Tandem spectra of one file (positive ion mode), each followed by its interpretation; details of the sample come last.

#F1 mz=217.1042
83.0488=14;
85.0645=14;
89.0594=31 C4H9O2+;
101.0594=29 C5H9O2+;
111.0437=91 C6H7O2+;
127.0752=12;
129.0544=144 C6H9O3+ loss of C4H8O2;
131.0853=12;
143.0851=16;
145.1009=11;
147.0651=22;
147.0799=11;
155.0701=562 C8H11O3+ loss of C2H6O2;
157.1010=32;
159.0801=11;
161.0957=19;
171.0807=14;
171.1166=45;
173.0806=517 C8H13O4+ loss of C2H4O;
173.1317=18;
175.0747=27;
175.1113=39;
189.0908=35;
189.1271=43;
194.0768=12;
199.0748=27;
199.0956=61 C10H15O4+ loss of H2O;
199.1115=62;
199.1473=17;
217.1051=999 precursor
Best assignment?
Likely formula C10H16O5 ([M+H]+, ion C10H17O5+). Confidence 0.76. Retention time: 0.2 min.
Ranked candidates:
Lactone G (AA-DEG), O=C1CCCCC(=O)OCCOCCO1 as [M+H]+ 30%
bis(2-hydroxyethyl) hexanedioate, O=C(CCCCC(=O)OCCO)OCCO as [M+H-H2O]+ 6%
something else 64%

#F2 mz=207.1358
105.0695=29 C8H9+;
107.0852=38 C8H11+;
109.0645=30 C7H9O+ loss of C6H10O;
109.1009=22 C8H13+ loss of C5H6O2;
119.0852=55 C9H11+ loss of C4H8O2;
121.1007=36 C9H13+ loss of C4H6O2;
123.0802=87 C8H11O+ loss of C5H8O;
123.1167=30 C9H15+ loss of C4H4O2;
133.0646=21 C9H9O+ loss of C4H10O;
133.1008=63 C10H13+ loss of C3H6O2;
135.0805=21 C9H11O+ loss of C4H8O;
137.0597=22 C8H9O2+ loss of C5H10;
137.0959=47 C9H13O+ loss of C4H6O;
145.1009=24 C11H13+ loss of C2H6O2;
147.0439=28;
147.0802=74 C10H11O+ loss of C3H8O;
147.1165=103 C11H15+ loss of C2H4O2;
149.0230=215;
149.0958=82 C10H13O+ loss of C3H6O;
151.0309=20;
151.0751=71 C9H11O2+ loss of C4H8;
151.1114=29 C10H15O+ loss of C3H4O;
161.0958=104 C11H13O+ loss of C2H6O;
161.1322=91 C12H17+ loss of CH2O2;
163.1114=33 C11H15O+ loss of C2H4O;
165.0908=70 C10H13O2+ loss of C3H6;
165.1269=71 C11H17O+ loss of C2H2O;
171.1166=28 C13H15+ loss of 2 H2O;
175.0744=22;
179.1061=62 C11H15O2+ loss of C2H4;
179.1425=31 C12H19O+ loss of CO;
189.0545=43;
189.0906=131;
189.1270=191 C13H17O+ loss of H2O;
189.1631=38;
207.1370=999 precursor
Identity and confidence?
Ion formula C13H19O2+; adduct and structure open. Confidence 1.00. Retention time: 0.2 min.

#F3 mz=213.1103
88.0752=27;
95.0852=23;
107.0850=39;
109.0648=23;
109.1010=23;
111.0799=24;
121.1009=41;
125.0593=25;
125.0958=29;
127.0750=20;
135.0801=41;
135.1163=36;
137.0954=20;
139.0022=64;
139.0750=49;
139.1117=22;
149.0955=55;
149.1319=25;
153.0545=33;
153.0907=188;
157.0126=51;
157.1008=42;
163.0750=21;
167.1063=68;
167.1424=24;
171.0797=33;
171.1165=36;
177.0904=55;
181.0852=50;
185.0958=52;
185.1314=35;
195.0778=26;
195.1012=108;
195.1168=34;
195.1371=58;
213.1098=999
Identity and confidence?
Neutral losses: H2O to 195.1012, 2 H2O to 177.0904, CH2O2 to 167.1063, C2H4O2 to 153.0907. Fragments with one fitting formula: 139.1117 C9H15O+, 135.1163 C10H15+, 121.1009 C9H13+, 109.1010 C8H13+, 109.0648 C7H9O+, 107.0850 C8H11+, 95.0852 C7H11+, 88.0752 C4H10NO+. Retention time: 0.2 min.

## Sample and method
MS platform: LTQ Orbitrap Elite
Study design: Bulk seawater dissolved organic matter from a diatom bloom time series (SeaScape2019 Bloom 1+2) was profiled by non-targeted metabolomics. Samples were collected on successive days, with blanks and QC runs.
This injection: run type: pooled QC
Project: IIN - SeaScape2019 Bloom1+2 Bulk Water Community Metabolome (DOM)
